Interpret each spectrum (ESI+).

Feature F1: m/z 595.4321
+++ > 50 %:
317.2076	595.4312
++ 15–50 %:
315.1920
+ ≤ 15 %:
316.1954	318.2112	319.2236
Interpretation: Best ion formula, uncertain: C36H60NaO5+. Estimated probability 0.64. RT = 9.6 min.
Assigned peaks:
  315.1920 C18H28NaO3+
  317.2076 C18H30NaO3+
  319.2236 C18H32NaO3+
  595.4312 C36H60NaO5+ precursor

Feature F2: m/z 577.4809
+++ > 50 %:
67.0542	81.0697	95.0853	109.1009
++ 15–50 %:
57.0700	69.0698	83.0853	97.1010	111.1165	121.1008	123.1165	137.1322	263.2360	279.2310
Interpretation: Best ion formula, uncertain: C36H65O5+. This scan alone may not settle the call. Estimated probability 0.90. RT = 9.6 min.
Assigned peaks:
  57.0700 C4H9+
  67.0542 C5H7+
  69.0698 C5H9+
  81.0697 C6H9+
  83.0853 C6H11+
  95.0853 C7H11+
  97.1010 C7H13+
  109.1009 C8H13+
  111.1165 C8H15+
  123.1165 C9H15+
  137.1322 C10H17+
  263.2360 C18H31O+
  279.2310 C18H31O2+

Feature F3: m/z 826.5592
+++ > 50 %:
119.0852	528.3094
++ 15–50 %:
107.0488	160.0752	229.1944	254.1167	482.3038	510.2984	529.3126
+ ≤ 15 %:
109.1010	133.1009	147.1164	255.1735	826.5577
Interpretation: Small ions: 147.1164 C11H15+, 133.1009 C10H13+, 119.0852 C9H11+, 109.1010 C8H13+, 107.0488 C7H7O+. RT = 9.6 min

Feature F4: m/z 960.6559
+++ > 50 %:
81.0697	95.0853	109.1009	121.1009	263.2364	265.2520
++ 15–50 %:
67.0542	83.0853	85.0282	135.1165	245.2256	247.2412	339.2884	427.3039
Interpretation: Best ion formula, uncertain: C51H94NO15+. Estimated probability 0.59. RT = 9.6 min.
Assigned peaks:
  67.0542 C5H7+
  81.0697 C6H9+
  83.0853 C6H11+
  85.0282 C4H5O2+
  95.0853 C7H11+
  109.1009 C8H13+
  135.1165 C10H15+
  245.2256 C18H29+
  247.2412 C18H31+
  263.2364 C18H31O+
  265.2520 C18H33O+
  339.2884 C21H39O3+
  427.3039 C24H43O6+

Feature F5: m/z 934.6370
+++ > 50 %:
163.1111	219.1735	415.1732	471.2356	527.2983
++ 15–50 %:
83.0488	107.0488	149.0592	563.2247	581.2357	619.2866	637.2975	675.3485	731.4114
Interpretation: Likely CC(C)(C)c1cc(CCC(=O)OCC(CO)(COC(=O)CCc2cc(C(C)(C)C)c(O)c(C(C)(C)C)c2)COC(=O)CCc2cc(C(C)(C)C)c(O)c(C(C)(C)C)c2)cc(C(C)(C)C)c1O (C56H84O10, [M+NH4]+). Estimated probability 0.75. RT = 9.6 min.
Assigned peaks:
  83.0488 C5H7O+
  107.0488 C7H7O+ hydroxybenzyl
  149.0592 C9H9O2+
  163.1111 C11H15O+
  219.1735 C15H23O+ (piece *Cc1cc(C(C)(C)C)c(O)c(C(C)(C)C)c1)
  415.1732 C23H27O7+
  471.2356 C27H35O7+
  527.2983 C31H43O7+
  581.2357 C32H37O10+
  637.2975 C36H45O10+
Chance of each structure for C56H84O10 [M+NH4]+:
  CC(C)(C)c1cc(CCC(=O)OCC(CO)(COC(=O)CCc2cc(C(C)(C)C)c(O)c(C(C)(C)C)c2)COC(=O)CCc2cc(C(C)(C)C)c(O)c(C(C)(C)C)c2)cc(C(C)(C)C)c1O: 0.75
  other: 0.25

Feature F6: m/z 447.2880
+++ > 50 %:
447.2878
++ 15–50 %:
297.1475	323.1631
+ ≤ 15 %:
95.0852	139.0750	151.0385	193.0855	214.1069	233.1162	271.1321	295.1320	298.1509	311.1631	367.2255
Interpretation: Formula candidates: C30H39O3+, score 0.85. If C30H39O3+: assigned ions: 367.2255 C24H31O3+, 323.1631 C21H23O3+, 311.1631 C20H23O3+, 297.1475 C19H21O3+, 295.1320 C19H19O3+, 271.1321 C17H19O3+, 233.1162 C14H17O3+, 193.0855 C11H13O3+, 151.0385 C8H7O3+, 139.0750 C8H11O2+, 95.0852 C7H11+. RT = 9.6 min

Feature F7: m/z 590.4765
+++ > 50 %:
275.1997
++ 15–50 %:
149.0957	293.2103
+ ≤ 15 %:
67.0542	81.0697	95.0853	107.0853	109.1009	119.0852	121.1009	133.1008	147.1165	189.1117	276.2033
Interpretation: Best ion formula, uncertain: C36H64NO5+. This ion alone may not settle the call. Estimated probability 0.71. RT = 9.6 min.
Assigned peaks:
  67.0542 C5H7+
  81.0697 C6H9+
  95.0853 C7H11+
  107.0853 C8H11+
  109.1009 C8H13+
  119.0852 C9H11+
  133.1008 C10H13+
  147.1165 C11H15+
  149.0957 C10H13O+
  189.1117 C9H17O4+
  275.1997 C18H27O2+
  293.2103 C18H29O3+

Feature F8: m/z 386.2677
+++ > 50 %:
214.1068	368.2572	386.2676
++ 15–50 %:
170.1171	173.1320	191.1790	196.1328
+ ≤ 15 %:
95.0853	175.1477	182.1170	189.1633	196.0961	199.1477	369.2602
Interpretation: Ion C24H36NO3+, likely [M+H]+ of C24H35NO3; structure open. Estimated probability 0.92. RT = 9.6 min.
Assigned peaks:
  95.0853 C7H11+
  170.1171 C9H16NO2+
  173.1320 C13H17+
  175.1477 C13H19+
  182.1170 C10H16NO2+
  189.1633 C14H21+
  191.1790 C14H23+
  196.0961 C10H14NO3+
  196.1328 C11H18NO2+
  199.1477 C15H19+
  368.2572 C24H34NO2+
  386.2676 C24H36NO3+ precursor

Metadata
Organism: Alternaria
MS platform: Q Exactive
Sample: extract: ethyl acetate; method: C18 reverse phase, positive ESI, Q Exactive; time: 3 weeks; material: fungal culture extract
Dataset: Chemical and Genetic Fungal Diversity
Keywords: LCMS, ALTERNARIA
